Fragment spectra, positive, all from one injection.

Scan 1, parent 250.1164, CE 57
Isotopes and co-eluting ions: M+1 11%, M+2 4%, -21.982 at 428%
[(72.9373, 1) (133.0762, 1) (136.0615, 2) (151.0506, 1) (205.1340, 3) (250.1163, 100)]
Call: Likely formula C10H17N3O3 ([M+Na]+, ion C10H17N3NaO3+). Likely class: Carboxylic acids and derivatives. This ion alone may not settle the call. RT 0.8 min.
Peak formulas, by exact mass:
- 250.1163 C10H17N3NaO3+ precursor
- 151.0506 C7H7N2O2+
- 133.0762 C8H9N2+

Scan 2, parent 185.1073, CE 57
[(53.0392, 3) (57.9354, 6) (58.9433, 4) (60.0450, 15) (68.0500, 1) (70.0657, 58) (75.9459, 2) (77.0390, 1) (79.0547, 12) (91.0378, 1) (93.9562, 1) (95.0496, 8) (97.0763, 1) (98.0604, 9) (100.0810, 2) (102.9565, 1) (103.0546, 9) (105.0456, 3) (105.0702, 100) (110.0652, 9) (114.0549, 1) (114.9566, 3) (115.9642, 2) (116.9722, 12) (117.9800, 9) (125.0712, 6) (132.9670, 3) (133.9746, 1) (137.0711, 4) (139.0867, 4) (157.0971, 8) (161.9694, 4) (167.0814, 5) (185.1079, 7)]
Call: Tentatively 1-[(3-methylphenyl)methyl]pyrazin-1-ium, Cc1cccc(C[n+]2ccncc2)c1 or a related isomer (C12H13N2, [M]+). The spectrum may be mixed. RT 0.9 min.
Chance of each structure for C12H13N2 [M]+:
- 1-[(3-methylphenyl)methyl]pyrazin-1-ium, Cc1cccc(C[n+]2ccncc2)c1: 0.43
- 1-[(4-methylphenyl)methyl]pyrazin-1-ium, Cc1ccc(C[n+]2ccncc2)cc1: 0.14
- 1-[(2-methylphenyl)methyl]pyrazin-1-ium, Cc1ccccc1C[n+]1ccncc1: 0.07
- 1-(2-phenylethyl)pyrazin-1-ium, c1ccc(CC[n+]2ccncc2)cc1: 0.04
- something else: 0.32
Peak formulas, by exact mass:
- 185.1079 C12H13N2+ precursor
- 105.0702 C8H9+
- 103.0546 C8H7+
- 79.0547 C6H7+
- 70.0657 C4H8N+

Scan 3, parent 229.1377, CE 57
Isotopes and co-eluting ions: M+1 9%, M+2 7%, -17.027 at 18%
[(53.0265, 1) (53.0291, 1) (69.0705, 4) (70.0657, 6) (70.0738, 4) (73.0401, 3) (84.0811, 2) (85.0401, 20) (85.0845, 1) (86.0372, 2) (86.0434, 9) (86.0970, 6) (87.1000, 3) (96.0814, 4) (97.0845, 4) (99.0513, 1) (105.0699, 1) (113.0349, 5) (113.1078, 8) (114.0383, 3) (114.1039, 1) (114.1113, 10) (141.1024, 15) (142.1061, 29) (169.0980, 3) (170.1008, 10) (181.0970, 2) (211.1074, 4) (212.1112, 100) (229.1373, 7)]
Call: Ion formula C10H18N3O3+; adduct and structure open. What was isolated is the M+1 isotope of that ion. RT 0.9 min.

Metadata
Mass spectrometer: Thermo Q Exactive HF hybrid Orbitrap
Dose: 20 µM
Run type: medium control
Material: bacterial growth medium
Medium: Brain Heart Infusion
Treatment: Rizatriptanbenzoate
Project: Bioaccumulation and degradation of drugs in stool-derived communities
